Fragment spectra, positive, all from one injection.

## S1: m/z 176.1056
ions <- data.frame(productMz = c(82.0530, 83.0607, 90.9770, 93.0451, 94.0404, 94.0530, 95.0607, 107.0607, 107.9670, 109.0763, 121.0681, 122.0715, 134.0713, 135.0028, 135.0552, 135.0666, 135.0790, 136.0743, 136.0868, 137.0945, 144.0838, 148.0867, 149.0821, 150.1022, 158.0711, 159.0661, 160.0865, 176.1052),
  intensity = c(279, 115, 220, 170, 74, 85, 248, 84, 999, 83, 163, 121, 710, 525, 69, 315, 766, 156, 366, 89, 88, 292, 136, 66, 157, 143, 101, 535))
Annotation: Fragments with one fitting formula: 148.0867 C8H10N3+, 136.0868 C7H10N3+, 135.0666 C6H7N4+, 134.0713 C7H8N3+, 122.0715 C6H8N3+. No formula scored well. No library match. Retention 12.1 min.

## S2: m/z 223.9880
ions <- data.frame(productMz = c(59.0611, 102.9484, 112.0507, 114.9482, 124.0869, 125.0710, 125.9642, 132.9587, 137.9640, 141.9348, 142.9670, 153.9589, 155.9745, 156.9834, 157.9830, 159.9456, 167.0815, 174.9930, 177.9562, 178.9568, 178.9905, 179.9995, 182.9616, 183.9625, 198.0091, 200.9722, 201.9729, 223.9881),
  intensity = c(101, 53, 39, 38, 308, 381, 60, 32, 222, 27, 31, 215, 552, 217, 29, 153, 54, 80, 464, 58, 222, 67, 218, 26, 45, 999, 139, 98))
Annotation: Reads as inorganic or metal-containing ion. Retention 12.1 min.

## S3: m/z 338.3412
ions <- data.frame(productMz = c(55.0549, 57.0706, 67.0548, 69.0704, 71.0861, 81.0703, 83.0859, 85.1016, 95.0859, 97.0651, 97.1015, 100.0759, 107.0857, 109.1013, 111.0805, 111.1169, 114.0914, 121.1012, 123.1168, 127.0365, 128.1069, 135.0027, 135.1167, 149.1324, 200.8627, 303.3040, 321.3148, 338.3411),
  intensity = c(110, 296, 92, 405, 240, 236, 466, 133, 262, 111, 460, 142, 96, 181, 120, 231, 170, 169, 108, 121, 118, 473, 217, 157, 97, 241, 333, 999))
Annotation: Losses from the precursor: NH3 to 321.3148, H2O + NH3 to 303.3040. Main product ions: 97.1015 C7H13+, 83.0859 C6H11+. A weak lead: FA 22:1 amide, C22H43NO, [M+H]+. Retention 12.1 min.

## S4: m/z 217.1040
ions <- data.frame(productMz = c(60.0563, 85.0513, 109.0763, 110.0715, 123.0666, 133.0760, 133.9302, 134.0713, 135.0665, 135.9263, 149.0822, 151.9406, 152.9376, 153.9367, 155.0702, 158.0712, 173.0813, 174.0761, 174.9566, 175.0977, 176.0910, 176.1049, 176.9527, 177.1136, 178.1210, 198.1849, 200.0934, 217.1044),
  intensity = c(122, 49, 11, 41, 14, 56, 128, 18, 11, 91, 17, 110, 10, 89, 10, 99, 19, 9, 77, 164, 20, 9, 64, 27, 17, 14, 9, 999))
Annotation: Fragments with one fitting formula: 133.0760 C8H9N2+. No formula scored well. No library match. Retention 12.1 min.

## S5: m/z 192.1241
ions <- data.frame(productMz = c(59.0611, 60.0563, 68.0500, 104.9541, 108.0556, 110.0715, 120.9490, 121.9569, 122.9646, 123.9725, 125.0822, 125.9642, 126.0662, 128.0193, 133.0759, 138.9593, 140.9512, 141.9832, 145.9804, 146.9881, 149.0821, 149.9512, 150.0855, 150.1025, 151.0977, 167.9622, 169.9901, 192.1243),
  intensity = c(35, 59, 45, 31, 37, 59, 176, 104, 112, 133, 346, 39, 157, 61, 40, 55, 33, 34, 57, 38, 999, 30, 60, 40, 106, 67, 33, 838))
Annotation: C9H14N5+; most likely C9H13N5 as [M+H]+. No structure assigned. Retention 12.1 min.

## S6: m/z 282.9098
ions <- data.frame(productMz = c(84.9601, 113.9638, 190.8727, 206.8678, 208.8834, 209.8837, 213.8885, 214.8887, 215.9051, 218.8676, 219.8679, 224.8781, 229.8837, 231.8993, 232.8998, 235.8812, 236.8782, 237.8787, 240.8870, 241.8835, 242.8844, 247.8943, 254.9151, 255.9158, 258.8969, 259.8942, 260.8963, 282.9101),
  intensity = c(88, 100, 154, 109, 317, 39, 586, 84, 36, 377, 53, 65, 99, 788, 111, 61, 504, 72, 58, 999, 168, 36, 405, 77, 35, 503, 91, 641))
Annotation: Reads as inorganic or metal-containing ion. Retention 12.2 min.

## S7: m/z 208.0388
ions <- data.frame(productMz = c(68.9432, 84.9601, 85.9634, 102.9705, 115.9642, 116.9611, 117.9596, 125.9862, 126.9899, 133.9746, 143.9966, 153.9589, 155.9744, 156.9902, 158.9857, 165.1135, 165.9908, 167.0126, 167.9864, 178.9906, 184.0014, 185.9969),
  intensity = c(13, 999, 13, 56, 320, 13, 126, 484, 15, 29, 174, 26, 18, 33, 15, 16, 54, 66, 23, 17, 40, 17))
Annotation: Likely calcium adduct ion: CaC7H10N3O2+. A better scan would help confirm this. Retention 12.2 min.

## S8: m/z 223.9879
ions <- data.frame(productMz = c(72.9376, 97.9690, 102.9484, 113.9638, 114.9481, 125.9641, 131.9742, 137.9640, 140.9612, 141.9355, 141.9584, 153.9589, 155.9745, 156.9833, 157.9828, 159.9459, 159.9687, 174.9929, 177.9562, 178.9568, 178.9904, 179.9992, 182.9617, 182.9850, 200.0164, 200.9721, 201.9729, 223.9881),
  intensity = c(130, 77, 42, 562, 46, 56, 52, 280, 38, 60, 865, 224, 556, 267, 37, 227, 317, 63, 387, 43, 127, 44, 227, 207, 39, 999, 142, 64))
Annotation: Reads as inorganic or metal-containing ion. Retention 12.2 min.

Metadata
Acquired on: Q Exactive
Preparation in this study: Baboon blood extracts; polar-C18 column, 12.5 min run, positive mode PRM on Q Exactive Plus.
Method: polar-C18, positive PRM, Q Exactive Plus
Run type: standard
Data set: Massive UTEP BB Pos PRM 04192019
